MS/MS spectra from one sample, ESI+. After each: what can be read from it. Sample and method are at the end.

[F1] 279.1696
strong (>30%): 86.0967 [C5H12N+] 120.0800 [C8H10N+]
medium (5-30%): 222.0766 166.0842 263.0799 87.1017 121.0827 69.0701 [C5H9+] 130.0658
weak (<5%): 154.0688 110.0722 163.1132 235.0873 227.0465 149.0583 [C9H9O2+] 103.0550
Annotation: Tentatively 2-[[(2S)-2-amino-3-phenylpropanoyl]amino]hexanoic acid, CCCCC(NC(=O)C(N)Cc1ccccc1)C(=O)O or a related isomer (C15H22N2O3, [M+H]+). Class: Carboxylic acids and derivatives. A better scan would help confirm this. Estimated probability 0.52. Retention time: 227 s.

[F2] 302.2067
strong (>30%): 86.0965 [C5H12N+] 143.1167 [C7H15N2O+]
medium (5-30%): 132.1007 [C6H14NO2+] 121.0634 [C8H9O+] 120.0803 [C8H10N+] 144.1164 171.1113 [C8H15N2O2+] 130.0648 [C9H8N+] 189.1213 [C8H17N2O3+] 159.0910 [C10H11N2+]
weak (<5%): 162.0555 84.0799 [C5H10N+] 103.0563 110.0716 130.0838 87.0999 300.1592 211.0906 133.1059 218.1500 147.0635 91.0541 134.0636 206.1153
Annotation: Tentative composition C14H28N3O4+. Estimated probability 0.88. Retention time: 230 s.

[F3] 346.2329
strong (>30%): 86.0967 [C5H12N+] 187.1435 [C9H19N2O2+] 233.1488 [C10H21N2O4+] 132.1015 [C6H14NO2+]
medium (5-30%): 142.1220 [C8H16NO+] 74.0612 215.1372 [C10H19N2O3+] 169.1346 101.0706 [C4H9N2O+] 199.1801 [C11H23N2O+] 156.0756 [C6H10N3O2+] 87.1004 197.1276 [C10H17N2O2+] 84.0817 152.1034 120.0801 [C8H10N+] 143.1183 188.1431 [C13H18N+] 110.0706 [C5H8N3+]
weak (<5%): 265.0853 84.0415 241.0856 226.0855 234.1468 141.1351 187.1068 130.0647 255.1154 186.0261 70.0670 237.0903 180.0977
Annotation: Tentatively Thr-Leu-Ile, CCC(C)C(NC(=O)C(CC(C)C)NC(=O)C(N)C(C)O)C(=O)O or a related isomer (C16H31N3O5, [M+H]+). Class: Polypeptides. Estimated probability 0.52. Retention time: 233 s.

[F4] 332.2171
strong (>30%): 173.1278 [C8H17N2O2+] 86.0965 [C5H12N+]
medium (5-30%): 259.1184 291.1451 174.1337 110.0713 [C5H8N3+] 128.1046 141.0656 [C6H9N2O2+] 84.0817 120.0790 298.1766 [C14H24N3O4+ (loss of CH6O)] 284.1111 314.1607 292.1436 219.1339 [C9H19N2O4+] 72.0821 201.1243 166.0849 [C9H12NO2+] 130.0664 132.1040
weak (<5%): 225.0791 164.0721 126.0900 [C7H12NO+] 119.0466 330.2077 130.0844 132.0791 [C9H10N+] 179.0711 87.0988 125.1046 257.0728 87.0569 123.0475
Annotation: C15H30N3O5+; most likely C15H29N3O5 as [M+H]+. No structure assigned. Estimated probability 0.76. Retention time: 235 s.
Candidates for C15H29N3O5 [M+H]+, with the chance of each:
- Ser-Leu-Leu, CC(C)CC(NC(=O)C(CC(C)C)NC(=O)C(N)CO)C(=O)O (20%)
- Ser-Ile-Ile, CCC(C)C(NC(=O)C(NC(=O)C(N)CO)C(C)CC)C(=O)O (16%)
- Ser-Ile-Leu, CCC(C)C(NC(=O)C(N)CO)C(=O)NC(CC(C)C)C(=O)O (9%)
- Ser-Leu-Ile, CCC(C)C(NC(=O)C(CC(C)C)NC(=O)C(N)CO)C(=O)O (6%)
- Leu-Ser-Ile, CCC(C)C(NC(=O)C(CO)NC(=O)C(N)CC(C)C)C(=O)O (5%)
- something else (44%)

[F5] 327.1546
strong (>30%): 250.1058 [C13H16NO4+ (loss of C2H7NO2)] 222.1111 [C12H16NO3+] 166.0488 [C8H8NO3+] 274.1071 [C15H16NO4+ (loss of 2 H2O + NH3)] 224.1267 [C12H18NO3+] 249.1201
medium (5-30%): 178.1217 [C11H16NO+] 292.1159 [C15H18NO5+ (loss of H2O + NH3)] 136.0745 [C8H10NO+] 264.1203 [C14H18NO4+ (loss of CH5NO2)] 251.1097 164.0717 114.0655 293.1228 [C15H19NO5+•] 275.1094 86.0969 [C5H12N+] 194.1164 [C11H16NO2+] 223.1104 177.0558 234.1137 194.0454 237.1219 [C12H17N2O3+ (loss of C3H6O3)] 179.1254 241.0877 138.0522 147.0566 162.0538 [C9H8NO2+] 261.1151 150.1296 122.0614 120.0814 159.0839 239.0604 202.1209 [C13H16NO+] 209.1033 182.0784
Annotation: C15H23N2O6+; most likely C15H22N2O6 as [M+H]+. No structure assigned. Estimated probability 0.73. Retention time: 239 s.

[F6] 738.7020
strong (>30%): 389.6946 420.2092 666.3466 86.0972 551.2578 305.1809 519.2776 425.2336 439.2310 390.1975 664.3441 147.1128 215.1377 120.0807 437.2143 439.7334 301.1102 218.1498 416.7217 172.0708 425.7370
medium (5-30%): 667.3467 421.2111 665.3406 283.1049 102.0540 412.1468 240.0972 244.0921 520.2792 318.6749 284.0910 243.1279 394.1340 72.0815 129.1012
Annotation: Fragments with one fitting formula: 120.0807 C8H10N+, 102.0540 C4H8NO2+, 72.0815 C4H10N+. Commonly read as 120.0807 (phenylalanine immonium), though other structures fit. Retention time: 241 s.

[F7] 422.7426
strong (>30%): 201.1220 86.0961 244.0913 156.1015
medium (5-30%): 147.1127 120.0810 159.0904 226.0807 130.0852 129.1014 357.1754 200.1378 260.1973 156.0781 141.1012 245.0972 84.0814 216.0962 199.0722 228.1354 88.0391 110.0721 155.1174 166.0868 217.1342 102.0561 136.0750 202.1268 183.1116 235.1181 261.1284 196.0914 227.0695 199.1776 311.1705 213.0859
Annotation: Fragments with one fitting formula: 159.0904 C10H11N2+, 156.1015 C8H14NO2+, 120.0810 C8H10N+, 88.0391 C3H6NO2+, 86.0961 C5H12N+, 84.0814 C5H10N+. Commonly read as 159.0904 (tryptophan immonium), 120.0810 (phenylalanine immonium), 86.0961 (leucine or isoleucine immonium), though other structures fit. Retention time: 242 s.

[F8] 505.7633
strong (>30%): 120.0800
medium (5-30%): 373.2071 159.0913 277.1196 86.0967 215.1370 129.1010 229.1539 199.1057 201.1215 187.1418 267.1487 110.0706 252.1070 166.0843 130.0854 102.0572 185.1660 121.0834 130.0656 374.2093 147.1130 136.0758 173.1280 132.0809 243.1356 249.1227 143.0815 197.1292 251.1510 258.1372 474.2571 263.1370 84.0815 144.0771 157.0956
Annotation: Fragments with one fitting formula: 136.0758 C8H10NO+, 132.0809 C9H10N+, 120.0800 C8H10N+, 86.0967 C5H12N+, 84.0815 C5H10N+. Commonly read as 120.0800 (phenylalanine immonium), though other structures fit. Retention time: 245 s.

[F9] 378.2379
strong (>30%): 120.0803 [C8H10N+] 86.0974 185.1633 [C10H21N2O+]
medium (5-30%): 72.0816 217.1364 110.0700 [C5H8N3+] 166.0846 [C9H12NO2+] 233.1598 121.0835 172.1135 187.1432 [C9H19N2O2+] 70.0659 [C4H8N+] 183.1503 229.1574 [C16H21O+]
weak (<5%): 213.1595 [C11H21N2O2+] 87.0998 176.1048 124.1117 [C8H14N+] 132.1025 263.1357 279.1707 [C15H23N2O3+ (loss of C5H9NO)] 188.0672 263.1030 [C13H15N2O4+] 221.1301 [C17H17+] 246.0871 313.1509 104.0523 218.1396 130.0837 201.1247 265.1517 211.1462 180.1039 219.1477 215.1367 244.0918
Annotation: Tentatively Val-Ile-Phe, CCC(C)C(NC(=O)C(N)C(C)C)C(=O)NC(Cc1ccccc1)C(=O)O or a related isomer (C20H31N3O4, [M+H]+). Class: Polypeptides. Estimated probability 0.52. Retention time: 248 s.
Candidates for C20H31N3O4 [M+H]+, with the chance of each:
- Val-Leu-Phe, CC(C)CC(NC(=O)C(N)C(C)C)C(=O)NC(Cc1ccccc1)C(=O)O (19%)
- Val-Ile-Phe, CCC(C)C(NC(=O)C(N)C(C)C)C(=O)NC(Cc1ccccc1)C(=O)O (8%)
- something else (73%)

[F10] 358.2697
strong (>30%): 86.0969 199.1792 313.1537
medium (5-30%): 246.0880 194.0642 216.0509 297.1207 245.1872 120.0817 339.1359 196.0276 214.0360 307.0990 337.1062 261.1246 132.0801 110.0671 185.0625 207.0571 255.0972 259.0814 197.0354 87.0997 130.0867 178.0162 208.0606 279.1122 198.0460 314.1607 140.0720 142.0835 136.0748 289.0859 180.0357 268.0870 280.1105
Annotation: C18H36N3O4+; most likely C18H35N3O4 as [M+H]+. No structure assigned. Retention time: 248 s.

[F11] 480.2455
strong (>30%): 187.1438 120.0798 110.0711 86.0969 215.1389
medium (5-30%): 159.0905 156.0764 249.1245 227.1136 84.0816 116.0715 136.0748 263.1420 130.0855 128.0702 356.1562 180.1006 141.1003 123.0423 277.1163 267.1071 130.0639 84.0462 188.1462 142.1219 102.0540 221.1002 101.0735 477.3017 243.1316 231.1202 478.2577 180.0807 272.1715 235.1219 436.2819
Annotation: Fragments with one fitting formula: 159.0905 C10H11N2+, 130.0639 C9H8N+, 120.0798 C8H10N+, 102.0540 C4H8NO2+, 86.0969 C5H12N+. Commonly read as 159.0905 (tryptophan immonium), 120.0798 (phenylalanine immonium), 86.0969 (leucine or isoleucine immonium), though other structures fit. Retention time: 251 s.

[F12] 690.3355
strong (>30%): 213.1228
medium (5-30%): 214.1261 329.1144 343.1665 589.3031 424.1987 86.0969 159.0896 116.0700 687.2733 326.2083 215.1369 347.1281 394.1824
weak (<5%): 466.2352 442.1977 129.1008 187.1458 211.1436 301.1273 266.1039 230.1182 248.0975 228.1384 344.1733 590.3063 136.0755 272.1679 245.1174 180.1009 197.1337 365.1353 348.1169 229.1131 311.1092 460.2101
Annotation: Fragments with one fitting formula: 116.0700 C5H10NO2+, 86.0969 C5H12N+. Retention time: 252 s.

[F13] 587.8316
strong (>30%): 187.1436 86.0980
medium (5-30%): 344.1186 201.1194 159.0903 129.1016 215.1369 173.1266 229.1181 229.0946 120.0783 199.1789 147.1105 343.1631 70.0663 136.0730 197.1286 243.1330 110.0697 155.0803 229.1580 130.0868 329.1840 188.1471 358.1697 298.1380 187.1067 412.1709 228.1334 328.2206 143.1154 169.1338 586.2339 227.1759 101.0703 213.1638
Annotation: Fragments with one fitting formula: 169.1338 C9H17N2O+, 159.0903 C10H11N2+, 101.0703 C4H9N2O+. Commonly read as 159.0903 (tryptophan immonium), though other structures fit. Retention time: 253 s.

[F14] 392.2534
strong (>30%): 86.0964 [C5H12N+] 199.1788 [C11H23N2O+] 159.0921
medium (5-30%): 120.0789 130.0644 [C9H8N+] 170.0578 110.0699 [C5H8N3+] 279.1718 188.0654 [C6H10N3O4+] 136.0759 [C8H10NO+] 144.0809 [C10H10N+] 166.0858 [C9H12NO2+] 390.2230 160.0962 156.0792 [C11H10N+] 132.0839 171.0631 107.0852 [C8H11+] 147.1115 [C6H15N2O2+] 84.0803 [C5H10N+]
weak (<5%): 239.1115 245.0911 390.2585 225.0774 87.1009 233.1591 150.0910 [C9H12NO+]
Annotation: C21H34N3O4+; most likely C21H33N3O4 as [M+H]+. No structure assigned. Estimated probability 0.86. Retention time: 256 s.
Candidates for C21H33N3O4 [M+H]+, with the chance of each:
- Leu-Leu-Phe, CC(C)CC(N)C(=O)NC(CC(C)C)C(=O)NC(Cc1ccccc1)C(=O)O (8%)
- Ile-Leu-Phe, CCC(C)C(N)C(=O)NC(CC(C)C)C(=O)NC(Cc1ccccc1)C(=O)O (4%)
- Leu-Ile-Phe, CCC(C)C(NC(=O)C(N)CC(C)C)C(=O)NC(Cc1ccccc1)C(=O)O (3%)
- something else (85%)

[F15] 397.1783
strong (>30%): 234.1483 [C14H20NO2+]
medium (5-30%): 192.1377 [C12H18NO+] 235.1512 176.1052 [C11H14NO+] 216.1361 [C14H18NO+] 148.0748 [C9H10NO+]
weak (<5%): 217.1394 190.1203 236.1560 191.1331 150.0911 162.0904 147.0690
Annotation: Tentative composition C19H29N2O5S+. Estimated probability 0.56. Retention time: 259 s.

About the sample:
Organism or sample type: Mus musculus
Instrument: maXis
Preparation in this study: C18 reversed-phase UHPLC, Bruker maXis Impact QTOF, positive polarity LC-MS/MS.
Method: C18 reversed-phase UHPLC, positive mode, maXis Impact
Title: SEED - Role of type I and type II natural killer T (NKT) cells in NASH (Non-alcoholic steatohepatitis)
